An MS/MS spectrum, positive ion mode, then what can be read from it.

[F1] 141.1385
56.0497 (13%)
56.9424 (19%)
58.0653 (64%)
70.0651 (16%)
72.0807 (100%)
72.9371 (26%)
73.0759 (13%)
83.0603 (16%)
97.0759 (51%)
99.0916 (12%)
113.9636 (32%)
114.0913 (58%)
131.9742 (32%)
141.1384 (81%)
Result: C8H17N2+; most likely C8H16N2 as [M+H]+. No structure assigned. Estimated probability 0.76. RT = 69 s.
Annotated peaks: 141.1384 = precursor | 99.0916 = C5H11N2+ | 97.0759 = C5H9N2+ | 83.0603 = C4H7N2+ | 73.0759 = C3H9N2+ | 72.0807 = C4H10N+ | 70.0651 = C4H8N+ | 58.0653 = C3H8N+ | 56.0497 = C3H6N+

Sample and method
Instrument: Q Exactive
Run type: blank
Dataset: BAAT knockout mouse metabolome
Tags: Mouse, bile acid, BAAT
